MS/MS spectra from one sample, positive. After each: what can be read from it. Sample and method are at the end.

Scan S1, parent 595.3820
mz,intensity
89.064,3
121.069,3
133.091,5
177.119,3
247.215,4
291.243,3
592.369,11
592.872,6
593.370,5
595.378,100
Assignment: Tentative composition C31H56NaO9+. This scan alone may not settle the call. It comes off at 7.0 min.

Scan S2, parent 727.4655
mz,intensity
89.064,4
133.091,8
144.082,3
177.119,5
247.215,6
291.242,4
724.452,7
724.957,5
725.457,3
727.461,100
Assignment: Tentative composition C37H68NaO12+. This ion alone may not settle the call. It comes off at 6.9 min.

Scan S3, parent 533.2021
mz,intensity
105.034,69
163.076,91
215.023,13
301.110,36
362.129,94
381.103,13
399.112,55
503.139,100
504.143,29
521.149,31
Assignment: Tentative composition C26H26FN8O4+. The call may need more than this one scan. (p = 0.75). It comes off at 6.8 min.
Possible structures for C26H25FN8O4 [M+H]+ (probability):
  C#CCN(Cc1cc2c(=O)[nH]c(C)nc2cc1C)c1ccc(C(=O)NC(CCc2nn[nH]n2)C(=O)O)c(F)c1, p=0.50
  none of these, p=0.50

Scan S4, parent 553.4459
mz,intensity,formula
85.105,18,
89.063,81,
133.090,100,
141.167,10,
177.116,40,
183.214,10,
318.214,9,
340.231,24,C15H34NO7+
340.734,8,
362.243,9,
Assignment: Tentative composition C28H61N2O8+. This ion alone may not settle the call. (p = 0.84). It comes off at 7.5 min.

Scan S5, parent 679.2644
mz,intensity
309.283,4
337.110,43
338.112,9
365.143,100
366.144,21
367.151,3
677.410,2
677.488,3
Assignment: Candidate ion formulas, none certain: C33H43O15+, score 0.22. It comes off at 8.4 min.

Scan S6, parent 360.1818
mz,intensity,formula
105.034,71,C7H5O+
106.038,6,
163.076,100,C10H11O2+
164.079,10,
179.001,3,
197.012,5,
215.023,8,
Assignment: Tentatively Di(propylene glycol) dibenzoate, CC(COCC(C)OC(=O)c1ccccc1)OC(=O)c1ccccc1 (C20H22O5, [M+NH4]+). Class: Benzene and substituted derivatives. (p = 0.63). It comes off at 6.7 min.
Possible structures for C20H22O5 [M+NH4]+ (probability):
  Di(propylene glycol) dibenzoate, CC(COCC(C)OC(=O)c1ccccc1)OC(=O)c1ccccc1, p=0.63
  2-(2-benzoyloxypropoxy)propyl benzoate, CC(COC(=O)c1ccccc1)OCC(C)OC(=O)c1ccccc1, p=0.14
  2-(1-benzoyloxypropan-2-yloxy)propyl benzoate, CC(COC(=O)c1ccccc1)OC(C)COC(=O)c1ccccc1, p=0.06
  3-(3-benzoyloxypropoxy)propyl benzoate, O=C(OCCCOCCCOC(=O)c1ccccc1)c1ccccc1, p=0.04
  none of these, p=0.13

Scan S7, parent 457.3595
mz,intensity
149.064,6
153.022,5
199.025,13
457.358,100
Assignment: Tentative composition C30H47O3+. What was isolated is the M+2 isotope of that ion. It comes off at 8.2 min.

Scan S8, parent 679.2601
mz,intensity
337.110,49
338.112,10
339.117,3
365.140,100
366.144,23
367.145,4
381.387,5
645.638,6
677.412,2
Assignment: Candidate ion formulas, none certain: C33H43O15+, score 0.45. It comes off at 9.2 min.

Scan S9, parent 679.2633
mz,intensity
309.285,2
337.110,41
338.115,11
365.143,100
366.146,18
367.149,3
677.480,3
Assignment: Candidate ion formulas, none certain: C33H43O15+, score 0.24. It comes off at 8.5 min.

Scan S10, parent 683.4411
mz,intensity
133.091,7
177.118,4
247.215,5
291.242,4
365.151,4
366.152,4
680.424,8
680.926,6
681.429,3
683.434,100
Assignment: Tentative composition C35H64NaO11+. This scan alone may not settle the call. It comes off at 6.9 min.

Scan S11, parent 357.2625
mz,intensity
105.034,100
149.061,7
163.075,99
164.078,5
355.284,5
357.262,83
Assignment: Candidate ion formulas, none certain: C20H37O5+, score 0.53. The first would be C20H36O5 as [M+H]+. Under C20H37O5+: peaks explained: 163.075 C10H11O2+, 149.061 C9H9O2+, 105.034 C7H5O+. It comes off at 6.6 min.

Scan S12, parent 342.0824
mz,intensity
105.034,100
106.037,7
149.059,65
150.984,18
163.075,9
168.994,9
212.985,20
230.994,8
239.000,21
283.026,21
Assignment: Probably not a sample metabolite as such: calcium adduct ion, CaC17H19N2OCl+. (p = 0.55). It comes off at 6.0 min.

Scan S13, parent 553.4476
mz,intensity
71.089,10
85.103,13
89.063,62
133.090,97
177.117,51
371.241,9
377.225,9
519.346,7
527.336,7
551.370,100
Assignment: Tentative composition C28H61N2O8+. This ion alone may not settle the call. It comes off at 7.3 min.

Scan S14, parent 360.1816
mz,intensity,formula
105.034,91,C7H5O+
106.038,5,
163.076,100,C10H11O2+
164.078,9,
179.001,4,
197.013,7,
215.023,10,
Assignment: Tentatively Di(propylene glycol) dibenzoate, CC(COCC(C)OC(=O)c1ccccc1)OC(=O)c1ccccc1 (C20H22O5, [M+NH4]+). (p = 0.62). It comes off at 6.7 min.
Possible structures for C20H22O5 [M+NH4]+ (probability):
  Di(propylene glycol) dibenzoate, CC(COCC(C)OC(=O)c1ccccc1)OC(=O)c1ccccc1, p=0.62
  2-(2-benzoyloxypropoxy)propyl benzoate, CC(COC(=O)c1ccccc1)OCC(C)OC(=O)c1ccccc1, p=0.14
  2-(1-benzoyloxypropan-2-yloxy)propyl benzoate, CC(COC(=O)c1ccccc1)OC(C)COC(=O)c1ccccc1, p=0.06
  3-(3-benzoyloxypropoxy)propyl benzoate, O=C(OCCCOCCCOC(=O)c1ccccc1)c1ccccc1, p=0.04
  none of these, p=0.14

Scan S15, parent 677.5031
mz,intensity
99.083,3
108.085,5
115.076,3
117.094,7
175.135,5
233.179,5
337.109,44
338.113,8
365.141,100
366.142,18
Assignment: Tentative composition C37H70N2NaO7+. This scan alone may not settle the call. It comes off at 9.0 min.

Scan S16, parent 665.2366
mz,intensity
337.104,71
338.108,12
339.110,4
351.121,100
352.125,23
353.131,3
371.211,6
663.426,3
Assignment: Candidate ion formulas, none certain: C39H37O10+, score 0.16. It comes off at 6.3 min.

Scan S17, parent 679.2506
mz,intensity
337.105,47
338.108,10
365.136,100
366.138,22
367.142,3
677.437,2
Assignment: Ion C38H40NaO10+, likely [2M+Na]+ of C19H20O5; structure open. This ion alone may not settle the call. (p = 0.80). It comes off at 6.2 min.

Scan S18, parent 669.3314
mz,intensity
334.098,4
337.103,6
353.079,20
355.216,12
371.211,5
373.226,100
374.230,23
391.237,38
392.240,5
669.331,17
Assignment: Candidate ion formulas, none certain: C37H49O11+, score 0.13. It comes off at 6.1 min.

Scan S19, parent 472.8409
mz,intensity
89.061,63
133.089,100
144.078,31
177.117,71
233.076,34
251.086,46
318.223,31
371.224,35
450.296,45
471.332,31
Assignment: Small ions: 89.061 C4H9O2+. It comes off at 7.2 min.

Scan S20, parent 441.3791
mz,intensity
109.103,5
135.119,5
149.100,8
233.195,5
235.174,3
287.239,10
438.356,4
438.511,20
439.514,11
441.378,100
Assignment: Small ions: 135.119 C10H15+, 109.103 C8H13+. It comes off at 8.9 min.

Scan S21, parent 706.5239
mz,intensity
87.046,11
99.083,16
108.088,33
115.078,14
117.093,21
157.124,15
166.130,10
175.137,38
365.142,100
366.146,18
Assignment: Tentative composition C41H73NO6P+. This ion alone may not settle the call. It comes off at 9.2 min.

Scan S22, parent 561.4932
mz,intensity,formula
89.062,7,
121.065,7,C8H9O+
133.087,12,
307.268,7,
321.277,9,C21H37O2+
405.372,9,C27H49O2+
463.384,8,C29H51O4+ (loss of C7H14)
543.483,12,C36H63O3+ (loss of H2O)
559.385,9,
561.493,100,C36H65O4+ precursor
Assignment: Ion formula C36H65O4+; adduct and structure open. This scan alone may not settle the call. (p = 0.96). It comes off at 6.8 min.

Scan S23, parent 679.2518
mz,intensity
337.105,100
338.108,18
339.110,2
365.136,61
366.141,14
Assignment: Tentative composition C38H40NaO10+. This ion alone may not settle the call. (p = 0.72). It comes off at 6.6 min.

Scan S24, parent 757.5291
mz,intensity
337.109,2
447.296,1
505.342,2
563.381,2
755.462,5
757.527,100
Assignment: Tentative composition C42H75N2NaO6P+. This ion alone may not settle the call. It comes off at 9.3 min.

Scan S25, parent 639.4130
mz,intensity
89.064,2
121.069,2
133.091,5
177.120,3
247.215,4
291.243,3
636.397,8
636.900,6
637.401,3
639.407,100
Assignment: Tentative composition C33H60NaO10+. This scan alone may not settle the call. It comes off at 7.0 min.

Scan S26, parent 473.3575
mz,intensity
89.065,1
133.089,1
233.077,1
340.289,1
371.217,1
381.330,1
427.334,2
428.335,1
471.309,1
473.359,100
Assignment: Tentative composition C30H49O4+. This scan alone may not settle the call. It comes off at 7.1 min.

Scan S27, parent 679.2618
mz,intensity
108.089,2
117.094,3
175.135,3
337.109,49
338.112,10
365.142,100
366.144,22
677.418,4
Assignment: Candidate ion formulas, none certain: C33H43O15+, score 0.42. It comes off at 8.9 min.

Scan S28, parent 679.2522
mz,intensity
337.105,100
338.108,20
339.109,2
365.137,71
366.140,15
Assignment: Ion C38H40NaO10+, likely [2M+Na]+ of C19H20O5; structure open. This ion alone may not settle the call. (p = 0.75). It comes off at 6.5 min.

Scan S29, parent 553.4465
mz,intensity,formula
85.104,15,
87.047,7,
89.063,45,
127.150,7,
133.089,100,
177.116,32,
183.216,14,
327.213,8,C13H31N2O7+
340.228,29,
371.239,8,C15H35N2O8+
Assignment: Tentative composition C28H61N2O8+. This ion alone may not settle the call. (p = 0.77). It comes off at 7.5 min.

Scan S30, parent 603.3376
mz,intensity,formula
125.096,36,C8H13O+
153.091,15,C9H13O2+
171.103,29,C9H15O3+
189.113,54,C9H17O4+
227.128,100,C12H19O4+
365.134,18,
397.223,59,C21H33O7+
415.233,58,C21H35O8+
567.318,18,C30H47O10+ (loss of 2 H2O)
585.329,15,C30H49O11+ (loss of H2O)
Assignment: Tentative composition C30H51O12+. It comes off at 5.8 min.

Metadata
Sample origin: Homo sapiens
MS platform: maXis
Preparation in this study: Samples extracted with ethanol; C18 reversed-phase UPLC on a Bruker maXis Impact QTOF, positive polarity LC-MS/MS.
Material: skin swab
Method: C18 RP-UPLC maXis Impact positive mode
Clinical group: healthy late preterm infant
